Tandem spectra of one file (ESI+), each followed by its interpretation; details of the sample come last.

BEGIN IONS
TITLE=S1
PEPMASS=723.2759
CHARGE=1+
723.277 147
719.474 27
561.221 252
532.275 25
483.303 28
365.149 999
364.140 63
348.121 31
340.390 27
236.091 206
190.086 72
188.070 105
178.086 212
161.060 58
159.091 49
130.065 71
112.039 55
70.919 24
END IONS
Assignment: Neutral losses: C6H10O5 to 561.221. Fragments with one fitting formula: 130.065 C9H8N+, 112.039 C5H6NO2+. No formula scored well. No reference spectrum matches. Retention time: 4.1 min.

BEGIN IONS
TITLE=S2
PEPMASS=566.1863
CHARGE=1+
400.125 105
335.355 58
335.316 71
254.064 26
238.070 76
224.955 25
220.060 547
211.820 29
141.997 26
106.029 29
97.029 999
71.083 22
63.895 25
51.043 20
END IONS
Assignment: Best ion formula, uncertain: C26H32NO13+. Retention time: 4.1 min.
Fragment ions: 400.125 = C17H22NO10+; 238.070 = C11H12NO5+; 220.060 = C11H10NO4+; 97.029 = C5H5O2+

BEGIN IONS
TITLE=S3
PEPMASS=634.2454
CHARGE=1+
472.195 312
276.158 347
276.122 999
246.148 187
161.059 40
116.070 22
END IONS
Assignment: Neutral losses: C6H10O5 to 472.195. Ranked ion formulas (unconfirmed): C38H36NO8+ 0.16. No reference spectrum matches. Retention time: 2.0 min.

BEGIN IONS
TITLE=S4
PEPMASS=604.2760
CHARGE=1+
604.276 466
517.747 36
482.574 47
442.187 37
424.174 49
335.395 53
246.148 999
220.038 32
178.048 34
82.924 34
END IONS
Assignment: Ranked ion formulas (unconfirmed): C31H42NO11+ 0.25. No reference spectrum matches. Retention time: 2.0 min.

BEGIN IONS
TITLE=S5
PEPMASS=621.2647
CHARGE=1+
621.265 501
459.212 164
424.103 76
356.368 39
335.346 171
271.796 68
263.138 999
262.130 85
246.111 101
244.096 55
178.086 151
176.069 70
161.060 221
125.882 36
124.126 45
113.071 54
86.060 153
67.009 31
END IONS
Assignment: Neutral losses: C6H10O5 to 459.212. Fragments with one fitting formula: 113.071 C5H9N2O+, 86.060 C4H8NO+. No formula scored well. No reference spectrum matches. Retention time: 2.4 min.

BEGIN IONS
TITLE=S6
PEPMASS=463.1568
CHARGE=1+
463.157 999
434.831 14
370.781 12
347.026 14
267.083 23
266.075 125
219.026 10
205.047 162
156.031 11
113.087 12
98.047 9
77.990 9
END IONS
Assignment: [M+Na]+ of C21H28O10; best candidate, uncertain: COc1cc(C(O)C(CO)Oc2c(OC)cc(C(O)C(O)CO)cc2OC)ccc1O. Retention time: 3.6 min.
Chance of each structure for C21H28O10 [M+Na]+: COc1cc(C(O)C(CO)Oc2c(OC)cc(C(O)C(O)CO)cc2OC)ccc1O 0.59; other 0.41
Fragment ions: 463.157 = C21H28NaO10+ precursor; 267.083 = C11H16NaO6+; 266.075 = C11H15NaO6+•; 219.026 = C9H8NaO5+; 205.047 = C9H10NaO4+

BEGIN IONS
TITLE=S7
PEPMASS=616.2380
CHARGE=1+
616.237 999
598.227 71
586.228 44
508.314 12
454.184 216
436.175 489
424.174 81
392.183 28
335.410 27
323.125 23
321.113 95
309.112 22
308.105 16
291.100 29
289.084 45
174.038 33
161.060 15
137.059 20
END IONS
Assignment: Best ion formula, uncertain: C31H38NO12+. Retention time: 2.0 min.
Fragment ions: 616.237 = C31H38NO12+ precursor; 598.227 = C31H36NO11+ (loss of H2O); 586.228 = C30H36NO11+ (loss of CH2O); 436.175 = C25H26NO6+; 424.174 = C24H26NO6+; 321.113 = C20H17O4+; 309.112 = C19H17O4+

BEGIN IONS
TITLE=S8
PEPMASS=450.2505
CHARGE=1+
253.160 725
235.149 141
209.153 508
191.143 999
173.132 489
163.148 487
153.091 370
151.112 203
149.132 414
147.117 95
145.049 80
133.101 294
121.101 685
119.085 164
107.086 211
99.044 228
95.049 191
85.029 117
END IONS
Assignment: Fragments with one fitting formula: 173.132 C13H17+, 163.148 C12H19+, 149.132 C11H17+, 147.117 C11H15+, 133.101 C10H13+, 121.101 C9H13+, 119.085 C9H11+, 107.086 C8H11+, 99.044 C5H7O2+, 95.049 C6H7O+, 85.029 C4H5O2+. Ranked ion formulas (unconfirmed): C24H36NO7+ 0.20. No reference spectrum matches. Retention time: 3.8 min.

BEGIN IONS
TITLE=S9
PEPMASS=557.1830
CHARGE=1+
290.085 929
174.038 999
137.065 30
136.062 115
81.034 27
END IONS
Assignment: Best ion formula, uncertain: C20H36NaO16+. What was isolated is the M+2 isotope of that ion. Retention time: 2.3 min.

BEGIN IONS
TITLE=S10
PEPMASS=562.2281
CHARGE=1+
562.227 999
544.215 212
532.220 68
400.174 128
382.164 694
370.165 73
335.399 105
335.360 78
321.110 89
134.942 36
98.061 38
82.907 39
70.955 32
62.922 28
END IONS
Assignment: C28H36NO11+; most likely C28H35NO11 as [M+H]+. No structure assigned. Retention time: 3.5 min.
Fragment ions: 562.227 = C28H36NO11+ precursor; 544.215 = C28H34NO10+ (loss of H2O); 532.220 = C27H34NO10+ (loss of CH2O); 400.174 = C19H28O9+•; 382.164 = C22H24NO5+; 370.165 = C21H24NO5+; 98.061 = C5H8NO+

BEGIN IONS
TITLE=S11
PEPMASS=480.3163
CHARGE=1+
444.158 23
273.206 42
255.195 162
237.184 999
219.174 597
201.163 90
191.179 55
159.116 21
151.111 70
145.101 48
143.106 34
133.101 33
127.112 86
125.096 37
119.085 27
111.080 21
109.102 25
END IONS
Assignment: C23H46NO9+; most likely C23H42O9 as [M+NH4]+. No structure assigned. Retention time: 3.8 min.
Fragment ions: 273.206 = C15H29O4+; 255.195 = C15H27O3+; 237.184 = C15H25O2+; 219.174 = C15H23O+; 201.163 = C15H21+; 191.179 = C14H23+; 151.111 = C10H15O+; 145.101 = C11H13+; 127.112 = C8H15O+

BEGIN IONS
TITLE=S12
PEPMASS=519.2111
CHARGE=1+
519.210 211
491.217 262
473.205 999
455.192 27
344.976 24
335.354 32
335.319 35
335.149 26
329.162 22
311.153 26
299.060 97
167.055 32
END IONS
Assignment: Neutral losses: CO to 491.217, CH2O2 to 473.205. No formula scored well. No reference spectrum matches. Retention time: 3.8 min.

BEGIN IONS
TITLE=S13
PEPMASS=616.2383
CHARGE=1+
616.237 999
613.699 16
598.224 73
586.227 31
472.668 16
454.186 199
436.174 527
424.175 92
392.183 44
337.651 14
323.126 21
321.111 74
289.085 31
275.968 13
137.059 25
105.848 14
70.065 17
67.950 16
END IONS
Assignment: Best ion formula, uncertain: C31H38NO12+. Retention time: 3.8 min.
Fragment ions: 616.237 = C31H38NO12+ precursor; 586.227 = C30H36NO11+ (loss of CH2O); 454.186 = C25H28NO7+; 436.174 = C25H26NO6+; 424.175 = C24H26NO6+; 321.111 = C20H17O4+; 289.085 = C19H13O3+; 137.059 = C8H9O2+

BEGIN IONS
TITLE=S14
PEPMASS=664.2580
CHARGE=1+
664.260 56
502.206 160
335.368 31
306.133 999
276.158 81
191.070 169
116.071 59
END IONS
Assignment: Best ion formula, uncertain: C32H42NO14+. Retention time: 3.4 min.
Fragment ions: 664.260 = C32H42NO14+ precursor; 502.206 = C26H32NO9+; 306.133 = C16H20NO5+; 191.070 = C11H11O3+; 116.071 = C5H10NO2+

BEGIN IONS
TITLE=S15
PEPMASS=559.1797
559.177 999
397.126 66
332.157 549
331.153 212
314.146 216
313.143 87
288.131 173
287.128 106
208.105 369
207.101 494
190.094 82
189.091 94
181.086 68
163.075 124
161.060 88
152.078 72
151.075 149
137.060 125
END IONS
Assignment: Best ion formula, uncertain: C26H32NaO12+. A better scan would help confirm this. Retention time: 3.9 min.
Chance of each structure for C26H32O12 [M+Na]+: CC(C)(O)CCc1c(OC2OC(CO)C(O)C(O)C2O)cc(O)c2c1OC(c1ccc(O)cc1)C(O)C2=O 0.07; CC(C)(O)CCc1c(OC2OC(CO)C(O)C(O)C2O)cc2c(c1O)C(=O)C(O)C(c1ccc(O)cc1)O2 0.03; other 0.90
Fragment ions: 559.177 = C26H32NaO12+ precursor; 397.126 = C20H22NaO7+; 313.143 = C19H21O4+; 287.128 = C17H19O4+; 207.101 = C12H15O3+; 189.091 = C12H13O2+; 181.086 = C10H13O3+; 163.075 = C10H11O2+; 161.060 = C10H9O2+; 151.075 = C9H11O2+; 137.060 = C8H9O2+

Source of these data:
Sample origin: Chamaemelum nobile
Mass spectrometer: Orbitrap Fusion
Setting: botanical garden, adult live plants
Material: flower
Project: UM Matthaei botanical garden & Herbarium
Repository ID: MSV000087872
